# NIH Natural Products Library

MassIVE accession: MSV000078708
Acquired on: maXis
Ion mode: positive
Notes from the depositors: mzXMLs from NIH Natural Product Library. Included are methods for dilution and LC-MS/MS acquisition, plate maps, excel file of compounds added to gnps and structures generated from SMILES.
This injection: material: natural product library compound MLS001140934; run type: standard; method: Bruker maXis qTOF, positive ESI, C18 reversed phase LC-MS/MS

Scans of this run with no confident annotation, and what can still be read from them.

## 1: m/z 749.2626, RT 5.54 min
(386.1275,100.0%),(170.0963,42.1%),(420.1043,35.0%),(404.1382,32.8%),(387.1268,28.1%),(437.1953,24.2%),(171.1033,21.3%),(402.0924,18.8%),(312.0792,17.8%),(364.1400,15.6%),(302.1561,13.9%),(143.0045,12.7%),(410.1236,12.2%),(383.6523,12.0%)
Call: Tentatively CCC1c2[nH]c3ccccc3c2Cc2c(O)n(-c3ccc(F)cc3)c(=O)n21 (C21H18FN3O2, [2M+Na]+). Another ion of the same compound would help confirm this.

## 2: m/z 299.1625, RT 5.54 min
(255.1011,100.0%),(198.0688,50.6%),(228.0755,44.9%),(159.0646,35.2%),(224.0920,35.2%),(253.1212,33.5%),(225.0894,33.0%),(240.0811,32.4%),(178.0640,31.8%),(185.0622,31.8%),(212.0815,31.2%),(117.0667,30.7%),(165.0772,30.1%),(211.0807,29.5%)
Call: Tentative composition C19H23O3+. This scan alone may not settle the call. Much of the strong signal is not assigned to this ion.

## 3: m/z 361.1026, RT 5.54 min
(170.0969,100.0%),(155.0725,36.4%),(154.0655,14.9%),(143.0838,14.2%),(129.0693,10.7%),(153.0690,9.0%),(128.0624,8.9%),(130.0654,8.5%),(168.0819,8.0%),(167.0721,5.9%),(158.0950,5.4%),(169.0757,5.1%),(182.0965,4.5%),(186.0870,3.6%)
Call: Tentative composition C20H18NaO5+. Another ion of the same compound would help confirm this. Much of the strong signal is not assigned to this ion.

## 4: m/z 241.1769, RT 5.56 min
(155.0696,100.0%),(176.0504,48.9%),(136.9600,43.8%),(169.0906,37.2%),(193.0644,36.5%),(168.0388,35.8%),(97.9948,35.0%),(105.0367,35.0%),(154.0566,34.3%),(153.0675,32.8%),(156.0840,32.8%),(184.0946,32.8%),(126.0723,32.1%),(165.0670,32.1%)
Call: Formula: undetermined. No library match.

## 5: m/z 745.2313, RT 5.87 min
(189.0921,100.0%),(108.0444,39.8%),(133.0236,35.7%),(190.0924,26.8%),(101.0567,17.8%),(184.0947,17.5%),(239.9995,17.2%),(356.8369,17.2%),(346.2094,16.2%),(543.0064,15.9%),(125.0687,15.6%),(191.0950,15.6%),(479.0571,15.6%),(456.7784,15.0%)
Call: Formula: undetermined. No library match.

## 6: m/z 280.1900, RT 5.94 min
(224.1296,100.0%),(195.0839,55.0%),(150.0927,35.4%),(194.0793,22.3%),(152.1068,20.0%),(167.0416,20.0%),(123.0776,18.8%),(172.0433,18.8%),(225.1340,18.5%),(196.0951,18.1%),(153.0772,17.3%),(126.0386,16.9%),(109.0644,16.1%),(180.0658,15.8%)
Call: Ion C16H26NO3+, likely [M+H]+ of C16H25NO3; structure open.

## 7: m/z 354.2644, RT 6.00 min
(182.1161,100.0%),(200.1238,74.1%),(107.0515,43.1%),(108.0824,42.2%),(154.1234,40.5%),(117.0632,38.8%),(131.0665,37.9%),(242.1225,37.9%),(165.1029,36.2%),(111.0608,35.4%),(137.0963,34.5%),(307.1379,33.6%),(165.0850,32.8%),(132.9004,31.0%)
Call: Tentative composition C20H36NO4+. Much of the strong signal is not assigned to this ion.

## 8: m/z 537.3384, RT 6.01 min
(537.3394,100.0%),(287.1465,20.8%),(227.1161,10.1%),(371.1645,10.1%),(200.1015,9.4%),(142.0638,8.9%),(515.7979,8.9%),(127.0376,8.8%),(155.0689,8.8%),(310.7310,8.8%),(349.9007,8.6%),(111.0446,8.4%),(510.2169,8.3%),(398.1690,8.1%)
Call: Tentatively CC(C)(C)CC(C)(C)c1ccc(OCCOCCOCCOCCOCCOCCOCCO)cc1 (C28H50O8, [M+Na]+).

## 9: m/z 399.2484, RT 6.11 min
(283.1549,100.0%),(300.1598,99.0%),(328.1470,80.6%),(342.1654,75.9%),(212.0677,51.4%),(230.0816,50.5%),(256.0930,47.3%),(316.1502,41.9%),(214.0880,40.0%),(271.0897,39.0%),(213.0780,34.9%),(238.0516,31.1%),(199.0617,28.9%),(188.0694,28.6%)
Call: Tentative composition C18H40O7P+. Another ion of the same compound would help confirm this. Much of the strong signal is not assigned to this ion.

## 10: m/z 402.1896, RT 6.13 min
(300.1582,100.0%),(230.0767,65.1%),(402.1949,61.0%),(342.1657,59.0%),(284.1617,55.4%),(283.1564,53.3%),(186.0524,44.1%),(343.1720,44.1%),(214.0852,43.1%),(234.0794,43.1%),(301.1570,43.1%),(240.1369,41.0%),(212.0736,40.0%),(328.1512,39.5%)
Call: Neutral losses: C6H10O5 to 240.1369. Formula: undetermined. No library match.

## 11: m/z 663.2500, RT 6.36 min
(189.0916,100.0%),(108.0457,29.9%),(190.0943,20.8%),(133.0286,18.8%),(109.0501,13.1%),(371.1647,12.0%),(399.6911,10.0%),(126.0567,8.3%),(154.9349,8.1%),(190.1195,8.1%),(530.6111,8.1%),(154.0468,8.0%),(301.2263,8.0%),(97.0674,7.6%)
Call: Tentative composition C35H39N2O11+.
Fragment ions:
108.0457 = C6H6NO+
126.0567 = C6H8NO2+
133.0286 = C8H5O2+
189.0916 = C12H13O2+
301.2263 = C19H29N2O+
Possible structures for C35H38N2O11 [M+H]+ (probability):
novclobiocin 101, COC1C(OC(=O)c2ccc(C)[nH]2)C(O)C(Oc2ccc3c(O)c(NC(=O)c4ccc(O)c(CC=C(C)C)c4)c(=O)oc3c2)OC1(C)C: 38%
COC1C(OC(=O)c2ccc[nH]2)C(O)C(Oc2ccc3c(O)c(NC(=O)c4ccc(O)c(CC=C(C)C)c4)c(=O)oc3c2C)OC1(C)C: 15%
none of these: 47%

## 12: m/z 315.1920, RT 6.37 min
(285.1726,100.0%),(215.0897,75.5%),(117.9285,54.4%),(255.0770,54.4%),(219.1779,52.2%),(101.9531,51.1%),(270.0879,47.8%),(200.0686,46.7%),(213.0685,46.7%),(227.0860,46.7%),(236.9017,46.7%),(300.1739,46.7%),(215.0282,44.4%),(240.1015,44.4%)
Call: Tentative composition C20H27O3+. This scan alone may not settle the call. Much of the strong signal is not assigned to this ion.

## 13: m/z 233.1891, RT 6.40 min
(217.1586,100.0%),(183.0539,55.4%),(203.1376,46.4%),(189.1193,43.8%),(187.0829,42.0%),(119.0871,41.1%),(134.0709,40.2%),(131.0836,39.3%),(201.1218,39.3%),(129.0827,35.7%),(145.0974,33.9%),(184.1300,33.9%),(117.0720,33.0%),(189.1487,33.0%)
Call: Tentative composition C16H25O+. Much of the strong signal is not assigned to this ion.

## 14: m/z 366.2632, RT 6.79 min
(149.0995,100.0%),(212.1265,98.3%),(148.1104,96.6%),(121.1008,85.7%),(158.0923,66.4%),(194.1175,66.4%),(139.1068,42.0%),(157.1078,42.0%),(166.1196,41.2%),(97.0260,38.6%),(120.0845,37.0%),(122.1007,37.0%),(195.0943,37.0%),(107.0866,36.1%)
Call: Tentative composition C21H36NO4+.
Fragment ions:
107.0866 = C8H11+
121.1008 = C9H13+
194.1175 = C11H16NO2+ (loss of C10H20O2)
212.1265 = C11H18NO3+ (loss of C10H18O)

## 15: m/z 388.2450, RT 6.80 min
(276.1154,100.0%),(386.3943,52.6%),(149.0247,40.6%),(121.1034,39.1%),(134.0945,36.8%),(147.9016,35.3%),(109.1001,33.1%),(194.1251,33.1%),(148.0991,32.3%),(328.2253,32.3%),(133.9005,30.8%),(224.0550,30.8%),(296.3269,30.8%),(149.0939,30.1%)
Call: Neutral losses: C2H4O2 to 328.2253. Small ions: 121.1034 C9H13+. Formula: undetermined. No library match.

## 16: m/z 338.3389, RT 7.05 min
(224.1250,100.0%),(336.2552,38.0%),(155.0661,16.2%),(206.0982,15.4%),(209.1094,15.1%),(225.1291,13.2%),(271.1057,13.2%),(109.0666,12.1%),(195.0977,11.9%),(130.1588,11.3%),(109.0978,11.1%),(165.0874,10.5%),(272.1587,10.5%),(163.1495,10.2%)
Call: Small ions: 130.1588 C8H20N+. Formula: undetermined. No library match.

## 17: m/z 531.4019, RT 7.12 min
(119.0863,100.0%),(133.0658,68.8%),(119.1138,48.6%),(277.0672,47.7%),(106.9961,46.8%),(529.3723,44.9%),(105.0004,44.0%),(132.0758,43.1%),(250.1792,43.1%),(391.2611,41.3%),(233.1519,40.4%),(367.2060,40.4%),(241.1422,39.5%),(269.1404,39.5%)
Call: Tentative composition C33H55O5+. This scan alone may not settle the call. Much of the strong signal is not assigned to this ion.

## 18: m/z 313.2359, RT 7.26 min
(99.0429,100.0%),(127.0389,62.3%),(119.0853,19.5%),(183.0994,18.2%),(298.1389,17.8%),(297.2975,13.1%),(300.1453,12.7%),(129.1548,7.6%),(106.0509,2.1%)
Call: Ion C18H33O4+, likely [M+H]+ of C18H32O4; structure open. Likely class: Fatty Acyls.
Fragment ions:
99.0429 = C5H7O2+
119.0853 = C9H11+ (loss of C9H22O4)
127.0389 = C6H7O3+ (loss of C12H26O)

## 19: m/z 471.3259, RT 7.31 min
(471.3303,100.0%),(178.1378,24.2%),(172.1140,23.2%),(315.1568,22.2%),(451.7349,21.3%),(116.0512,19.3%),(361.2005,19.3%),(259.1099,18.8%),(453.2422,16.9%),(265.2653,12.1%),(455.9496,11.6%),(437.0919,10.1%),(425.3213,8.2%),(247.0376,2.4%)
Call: Neutral losses: CH2O2 to 425.3213. Ranked ion formulas (unconfirmed): C28H43N2O4+ (score 0.08, explains 61%). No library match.

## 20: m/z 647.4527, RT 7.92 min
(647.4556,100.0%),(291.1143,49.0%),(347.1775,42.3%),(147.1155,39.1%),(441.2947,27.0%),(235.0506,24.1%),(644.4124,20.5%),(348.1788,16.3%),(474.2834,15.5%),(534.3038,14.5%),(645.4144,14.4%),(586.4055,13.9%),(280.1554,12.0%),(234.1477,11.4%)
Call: Tentatively Irgafos 168, CC(C)(C)c1ccc(OP(Oc2ccc(C(C)(C)C)cc2C(C)(C)C)Oc2ccc(C(C)(C)C)cc2C(C)(C)C)c(C(C)(C)C)c1 (C42H63O3P, [M+H]+). This scan alone may not settle the call.
Fragment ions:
147.1155 = C11H15+
235.0506 = C12H12O3P+
647.4556 = precursor
Possible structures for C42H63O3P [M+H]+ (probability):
Irgafos 168, CC(C)(C)c1ccc(OP(Oc2ccc(C(C)(C)C)cc2C(C)(C)C)Oc2ccc(C(C)(C)C)cc2C(C)(C)C)c(C(C)(C)C)c1: 60%
none of these: 40%

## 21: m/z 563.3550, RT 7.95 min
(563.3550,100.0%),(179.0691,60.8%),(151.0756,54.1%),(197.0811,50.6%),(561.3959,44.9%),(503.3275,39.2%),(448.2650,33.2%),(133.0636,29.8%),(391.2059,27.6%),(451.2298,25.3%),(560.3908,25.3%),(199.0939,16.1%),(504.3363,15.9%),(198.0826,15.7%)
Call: Tentative composition C30H52NaO8+.
Fragment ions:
151.0756 = C9H11O2+
199.0939 = C8H16NaO4+
391.2059 = C20H32NaO6+ (loss of C10H20O2)
451.2298 = C22H36NaO8+ (loss of C8H16)
563.3550 = precursor

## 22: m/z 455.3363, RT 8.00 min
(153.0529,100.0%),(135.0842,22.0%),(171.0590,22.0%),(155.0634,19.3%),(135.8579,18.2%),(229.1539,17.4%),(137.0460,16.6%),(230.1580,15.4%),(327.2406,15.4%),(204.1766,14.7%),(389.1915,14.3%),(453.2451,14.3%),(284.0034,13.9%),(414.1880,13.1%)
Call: Tentative composition C26H47O6+. Another ion of the same compound would help confirm this. Much of the strong signal is not assigned to this ion.

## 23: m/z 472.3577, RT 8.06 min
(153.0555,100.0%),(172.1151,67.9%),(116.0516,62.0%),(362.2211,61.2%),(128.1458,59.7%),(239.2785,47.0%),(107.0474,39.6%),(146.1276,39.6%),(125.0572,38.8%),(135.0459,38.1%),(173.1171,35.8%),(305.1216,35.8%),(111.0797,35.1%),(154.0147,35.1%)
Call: Tentative composition C26H50NO6+. Another ion of the same compound would help confirm this. Much of the strong signal is not assigned to this ion.

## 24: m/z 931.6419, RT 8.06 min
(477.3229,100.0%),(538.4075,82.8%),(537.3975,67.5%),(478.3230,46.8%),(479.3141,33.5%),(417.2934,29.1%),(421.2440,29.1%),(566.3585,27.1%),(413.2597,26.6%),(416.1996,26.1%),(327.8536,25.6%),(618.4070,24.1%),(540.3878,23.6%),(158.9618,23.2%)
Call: Tentative composition C52H92NaO12+. Another ion of the same compound would help confirm this.

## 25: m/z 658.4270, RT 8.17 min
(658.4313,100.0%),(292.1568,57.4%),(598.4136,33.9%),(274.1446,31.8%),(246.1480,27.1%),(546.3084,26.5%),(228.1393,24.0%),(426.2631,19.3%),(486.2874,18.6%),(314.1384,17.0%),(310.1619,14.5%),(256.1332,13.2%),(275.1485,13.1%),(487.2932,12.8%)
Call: Neutral losses: C2H4O2 to 598.4136. Ranked ion formulas (unconfirmed): C38H60NO8+ (score 0.18, explains 100%). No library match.

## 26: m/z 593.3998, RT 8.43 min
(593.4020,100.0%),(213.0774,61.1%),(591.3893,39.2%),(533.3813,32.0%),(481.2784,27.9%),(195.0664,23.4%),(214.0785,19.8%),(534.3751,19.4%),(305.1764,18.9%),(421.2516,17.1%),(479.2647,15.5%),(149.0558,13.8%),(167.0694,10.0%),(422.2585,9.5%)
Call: Tentatively tris(2-ethylhexyl) 2-acetyloxypropane-1,2,3-tricarboxylate, CCCCC(CC)COC(=O)CC(CC(=O)OCC(CC)CCCC)(OC(C)=O)C(=O)OCC(CC)CCCC (C32H58O8, [M+Na]+).
Fragment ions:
149.0558 = C7H10NaO2+
195.0664 = C10H11O4+
213.0774 = C10H13O5+
479.2647 = C24H40NaO8+ (loss of C8H18)
481.2784 = C24H42NaO8+ (loss of C8H16)
533.3813 = C30H54NaO6+ (loss of C2H4O2)
593.4020 = precursor
Possible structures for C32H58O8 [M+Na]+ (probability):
tris(2-ethylhexyl) 2-acetyloxypropane-1,2,3-tricarboxylate, CCCCC(CC)COC(=O)CC(CC(=O)OCC(CC)CCCC)(OC(C)=O)C(=O)OCC(CC)CCCC: 53%
CC(=O)OC(CC(=O)OCCCCCC(C)C)(CC(=O)OCCCCCC(C)C)C(=O)OCCCCCC(C)C: 6%
none of these: 41%

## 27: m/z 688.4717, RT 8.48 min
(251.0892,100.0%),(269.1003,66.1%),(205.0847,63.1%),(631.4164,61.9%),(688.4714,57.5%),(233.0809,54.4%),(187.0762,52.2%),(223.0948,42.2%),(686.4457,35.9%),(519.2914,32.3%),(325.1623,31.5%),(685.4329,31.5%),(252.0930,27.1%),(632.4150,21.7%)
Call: Neutral losses: C4H8 to 632.4150. Formula: undetermined. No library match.

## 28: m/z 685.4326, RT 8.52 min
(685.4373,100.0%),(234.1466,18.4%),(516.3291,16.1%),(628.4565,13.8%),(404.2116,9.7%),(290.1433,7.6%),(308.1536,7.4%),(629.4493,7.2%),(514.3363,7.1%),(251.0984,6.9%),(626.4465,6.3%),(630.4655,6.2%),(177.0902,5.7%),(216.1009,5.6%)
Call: Tentative composition C42H63NaO4P+. Another ion of the same compound would help confirm this.

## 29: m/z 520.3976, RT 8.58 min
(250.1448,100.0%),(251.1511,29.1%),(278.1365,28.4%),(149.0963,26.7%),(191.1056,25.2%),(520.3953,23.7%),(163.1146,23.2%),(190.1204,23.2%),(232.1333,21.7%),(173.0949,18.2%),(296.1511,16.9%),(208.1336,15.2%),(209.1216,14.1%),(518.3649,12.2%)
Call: Ranked ion formulas (unconfirmed): C31H54NO5+ (score 0.43, explains 87%). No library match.
